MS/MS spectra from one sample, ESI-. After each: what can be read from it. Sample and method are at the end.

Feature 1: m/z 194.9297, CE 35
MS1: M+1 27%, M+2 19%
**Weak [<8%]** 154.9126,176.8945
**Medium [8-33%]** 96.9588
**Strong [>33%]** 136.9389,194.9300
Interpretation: Likely inorganic or metal-containing ion. tR 16.3 min.

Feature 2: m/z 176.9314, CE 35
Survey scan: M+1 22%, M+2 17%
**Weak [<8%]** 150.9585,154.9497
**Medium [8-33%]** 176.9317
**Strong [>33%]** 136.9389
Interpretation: Likely inorganic or metal-containing ion. tR 16.3 min.

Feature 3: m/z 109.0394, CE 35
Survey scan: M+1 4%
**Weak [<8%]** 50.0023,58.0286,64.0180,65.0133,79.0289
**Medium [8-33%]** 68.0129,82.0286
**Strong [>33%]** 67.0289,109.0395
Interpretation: Precursor loses HCN to 82.0286, C2H2O to 67.0289. By mass alone: 82.0286 C4H4NO-. No formula scored well. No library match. tR 16.3 min.

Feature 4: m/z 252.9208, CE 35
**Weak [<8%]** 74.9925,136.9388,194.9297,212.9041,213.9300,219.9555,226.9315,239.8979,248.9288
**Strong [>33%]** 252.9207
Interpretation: Likely inorganic or metal-containing ion. tR 16.3 min.

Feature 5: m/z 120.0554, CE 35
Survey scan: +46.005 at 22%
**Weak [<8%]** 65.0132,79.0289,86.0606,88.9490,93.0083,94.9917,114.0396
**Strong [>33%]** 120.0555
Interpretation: By mass alone: 79.0289 C4H3N2-. No formula scored well. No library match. tR 16.3 min.

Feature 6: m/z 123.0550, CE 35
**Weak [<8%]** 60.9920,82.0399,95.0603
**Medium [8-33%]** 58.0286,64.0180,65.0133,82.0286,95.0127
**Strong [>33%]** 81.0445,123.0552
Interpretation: Precursor loses C2H2O to 81.0445. By mass alone: 95.0603 C5H7N2-, 82.0399 C3H4N3-, 82.0286 C4H4NO-, 81.0445 C4H5N2-. No formula scored well. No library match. tR 16.3 min.

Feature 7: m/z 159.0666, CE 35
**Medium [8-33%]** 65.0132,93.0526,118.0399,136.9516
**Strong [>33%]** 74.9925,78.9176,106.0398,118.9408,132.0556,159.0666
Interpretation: Precursor loses HCN to 132.0556. By mass alone: 132.0556 C7H6N3-, 118.0399 C6H4N3-, 106.0398 C5H4N3-. No formula scored well. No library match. The spectrum may be mixed. tR 16.4 min.

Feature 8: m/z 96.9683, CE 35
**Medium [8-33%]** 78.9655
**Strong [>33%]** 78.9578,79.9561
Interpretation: Likely inorganic or metal-containing ion. The spectrum may be mixed. tR 16.4 min.

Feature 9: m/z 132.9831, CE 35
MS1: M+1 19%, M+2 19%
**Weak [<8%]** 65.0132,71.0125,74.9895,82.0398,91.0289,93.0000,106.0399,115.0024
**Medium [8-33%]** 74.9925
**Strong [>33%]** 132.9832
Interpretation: No formula scored well. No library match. tR 16.4 min.

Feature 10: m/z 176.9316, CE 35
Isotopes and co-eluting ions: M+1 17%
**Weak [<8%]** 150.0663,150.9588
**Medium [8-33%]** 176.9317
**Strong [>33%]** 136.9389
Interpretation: Likely inorganic or metal-containing ion. tR 16.5 min.

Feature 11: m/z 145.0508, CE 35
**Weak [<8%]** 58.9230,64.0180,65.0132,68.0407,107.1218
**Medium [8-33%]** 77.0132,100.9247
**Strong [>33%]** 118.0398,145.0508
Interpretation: Ion C7H5N4-, likely [M-H]- of C7H6N4; structure open. tR 16.5 min.
Peaks:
  64.0180 C4H2N- loss of C3H3N3
  65.0132 C3HN2- loss of C4H4N2
  77.0132 C4HN2- loss of C3H4N2
  118.0398 C6H4N3- loss of HCN
  145.0508 C7H5N4- (precursor)

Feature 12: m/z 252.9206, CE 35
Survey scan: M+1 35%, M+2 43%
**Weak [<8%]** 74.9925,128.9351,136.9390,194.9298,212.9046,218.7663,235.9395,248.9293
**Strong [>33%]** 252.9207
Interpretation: Likely inorganic or metal-containing ion. tR 16.5 min.

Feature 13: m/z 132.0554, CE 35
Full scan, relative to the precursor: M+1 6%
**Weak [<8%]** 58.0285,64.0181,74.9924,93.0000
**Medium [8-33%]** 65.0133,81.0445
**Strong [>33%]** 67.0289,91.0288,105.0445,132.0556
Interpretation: Precursor loses HCN to 105.0445. By mass alone: 105.0445 C6H5N2-, 91.0288 C5H3N2-. No formula scored well. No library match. tR 16.5 min.

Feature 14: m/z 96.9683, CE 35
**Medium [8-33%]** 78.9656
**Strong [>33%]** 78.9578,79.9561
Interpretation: Likely inorganic or metal-containing ion. The spectrum may be mixed. tR 16.6 min.

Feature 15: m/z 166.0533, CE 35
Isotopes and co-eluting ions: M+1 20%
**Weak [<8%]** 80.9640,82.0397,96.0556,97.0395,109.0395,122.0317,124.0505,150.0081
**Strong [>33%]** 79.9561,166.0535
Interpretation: No formula scored well. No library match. tR 16.6 min.

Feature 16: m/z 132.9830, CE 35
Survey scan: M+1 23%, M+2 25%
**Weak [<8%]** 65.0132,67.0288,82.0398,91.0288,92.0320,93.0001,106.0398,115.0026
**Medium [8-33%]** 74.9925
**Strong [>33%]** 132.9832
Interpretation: No formula scored well. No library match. tR 16.6 min.

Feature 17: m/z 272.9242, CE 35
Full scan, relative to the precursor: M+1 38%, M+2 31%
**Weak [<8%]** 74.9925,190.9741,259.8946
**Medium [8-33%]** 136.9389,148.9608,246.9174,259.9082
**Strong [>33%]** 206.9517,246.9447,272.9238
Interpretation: Likely inorganic or metal-containing ion. tR 16.6 min.

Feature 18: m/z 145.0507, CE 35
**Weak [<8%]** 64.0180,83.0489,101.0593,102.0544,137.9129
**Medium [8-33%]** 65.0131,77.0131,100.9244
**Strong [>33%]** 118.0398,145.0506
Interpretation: Ion C7H5N4-, likely [M-H]- of C7H6N4; structure open. tR 16.6 min.
Peaks:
  64.0180 C4H2N- loss of C3H3N3
  65.0131 C3HN2- loss of C4H4N2
  77.0131 C4HN2- loss of C3H4N2
  118.0398 C6H4N3- loss of HCN
  145.0506 C7H5N4- (precursor)

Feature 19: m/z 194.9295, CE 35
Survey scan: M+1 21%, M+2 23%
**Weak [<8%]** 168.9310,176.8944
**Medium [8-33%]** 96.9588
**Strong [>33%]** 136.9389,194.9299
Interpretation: Likely inorganic or metal-containing ion. tR 16.6 min.

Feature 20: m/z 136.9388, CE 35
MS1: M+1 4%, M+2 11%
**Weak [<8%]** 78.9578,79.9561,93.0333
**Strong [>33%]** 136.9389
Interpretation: Likely inorganic or metal-containing ion. A better scan would help confirm this. tR 16.7 min.

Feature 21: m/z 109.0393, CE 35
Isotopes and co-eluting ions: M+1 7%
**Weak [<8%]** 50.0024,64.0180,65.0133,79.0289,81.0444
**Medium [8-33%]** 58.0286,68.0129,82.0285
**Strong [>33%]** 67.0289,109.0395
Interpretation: Precursor loses HCN to 82.0285, C2H2O to 67.0289. By mass alone: 82.0285 C4H4NO-. No formula scored well. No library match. tR 16.7 min.

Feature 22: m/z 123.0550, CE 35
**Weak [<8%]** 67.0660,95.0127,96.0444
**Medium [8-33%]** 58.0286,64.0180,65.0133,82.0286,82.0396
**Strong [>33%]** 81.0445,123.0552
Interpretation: Precursor loses C2H2O to 81.0445. By mass alone: 96.0444 C5H6NO-, 82.0286 C4H4NO-, 81.0445 C4H5N2-. No formula scored well. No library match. tR 16.7 min.

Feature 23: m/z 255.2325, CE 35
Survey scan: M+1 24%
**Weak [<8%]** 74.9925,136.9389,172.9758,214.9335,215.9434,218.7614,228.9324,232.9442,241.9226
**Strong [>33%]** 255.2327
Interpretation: Likely inorganic or metal-containing ion. tR 16.7 min.

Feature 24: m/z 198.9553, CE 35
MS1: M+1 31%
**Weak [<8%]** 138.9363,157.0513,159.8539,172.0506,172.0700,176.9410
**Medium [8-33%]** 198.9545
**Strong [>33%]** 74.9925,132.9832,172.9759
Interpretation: Likely inorganic or metal-containing ion. tR 16.8 min.

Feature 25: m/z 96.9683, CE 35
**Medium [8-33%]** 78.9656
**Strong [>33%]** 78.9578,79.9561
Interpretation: Likely inorganic or metal-containing ion. The spectrum may be mixed. tR 16.8 min.

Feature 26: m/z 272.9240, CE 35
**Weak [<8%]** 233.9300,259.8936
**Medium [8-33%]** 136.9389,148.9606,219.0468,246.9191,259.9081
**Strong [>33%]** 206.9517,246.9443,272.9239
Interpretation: Likely inorganic or metal-containing ion. tR 16.8 min.

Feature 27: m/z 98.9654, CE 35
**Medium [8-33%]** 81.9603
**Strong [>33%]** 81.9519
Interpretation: Likely inorganic or metal-containing ion. A better scan would help confirm this. The spectrum may be mixed. tR 16.8 min.

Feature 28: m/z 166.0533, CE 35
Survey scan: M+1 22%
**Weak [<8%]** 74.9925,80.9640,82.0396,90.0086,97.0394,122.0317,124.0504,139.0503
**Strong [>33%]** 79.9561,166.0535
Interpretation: No formula scored well. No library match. tR 16.8 min.

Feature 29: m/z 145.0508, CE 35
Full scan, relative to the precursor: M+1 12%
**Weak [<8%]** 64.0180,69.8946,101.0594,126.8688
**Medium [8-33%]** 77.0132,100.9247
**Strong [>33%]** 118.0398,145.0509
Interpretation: Ion C7H5N4-, likely [M-H]- of C7H6N4; structure open. tR 16.8 min.
Peaks:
  64.0180 C4H2N- loss of C3H3N3
  77.0132 C4HN2- loss of C3H4N2
  118.0398 C6H4N3- loss of HCN
  145.0509 C7H5N4- (precursor)

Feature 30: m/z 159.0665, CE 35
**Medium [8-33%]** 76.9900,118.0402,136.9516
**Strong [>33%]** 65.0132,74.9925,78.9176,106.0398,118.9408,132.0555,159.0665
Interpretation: Precursor loses HCN to 132.0555. By mass alone: 132.0555 C7H6N3-, 118.0402 C6H4N3-, 106.0398 C5H4N3-. No formula scored well. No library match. tR 16.9 min.

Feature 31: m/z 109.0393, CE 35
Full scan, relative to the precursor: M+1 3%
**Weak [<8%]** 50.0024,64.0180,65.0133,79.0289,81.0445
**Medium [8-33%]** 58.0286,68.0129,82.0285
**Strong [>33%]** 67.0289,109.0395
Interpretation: Precursor loses HCN to 82.0285, C2H2O to 67.0289. By mass alone: 82.0285 C4H4NO-, 79.0289 C4H3N2-. No formula scored well. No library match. tR 16.9 min.

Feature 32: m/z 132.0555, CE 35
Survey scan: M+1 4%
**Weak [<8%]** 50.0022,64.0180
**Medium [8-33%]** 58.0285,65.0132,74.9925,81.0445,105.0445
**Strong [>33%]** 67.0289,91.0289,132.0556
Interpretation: Precursor loses HCN to 105.0445. By mass alone: 105.0445 C6H5N2-, 91.0289 C5H3N2-. No formula scored well. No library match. tR 16.9 min.

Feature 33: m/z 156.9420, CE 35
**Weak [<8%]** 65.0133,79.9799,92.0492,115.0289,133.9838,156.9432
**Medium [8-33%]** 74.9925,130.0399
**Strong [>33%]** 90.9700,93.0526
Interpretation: No formula scored well. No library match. The spectrum may be mixed. tR 16.9 min.

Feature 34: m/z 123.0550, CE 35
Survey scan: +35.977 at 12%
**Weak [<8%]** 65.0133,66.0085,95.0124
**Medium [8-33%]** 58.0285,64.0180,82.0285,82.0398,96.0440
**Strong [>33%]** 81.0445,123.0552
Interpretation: Precursor loses HCN to 96.0440, C2H2O to 81.0445. By mass alone: 96.0440 C5H6NO-, 82.0398 C3H4N3-, 82.0285 C4H4NO-, 81.0445 C4H5N2-. No formula scored well. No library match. tR 16.9 min.

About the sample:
Instrument: Q Exactive
Latitude and longitude as deposited: 48.15 N, 123.01 W
Dose: 90 nM
Treatment: 13C7,15N-labelled homarine
Time: 48 hours
Method: HILIC negative mode DDA
Material: marine particulate matter on filter
Setting: Puget Sound seawater, 8 m depth, summer
Project: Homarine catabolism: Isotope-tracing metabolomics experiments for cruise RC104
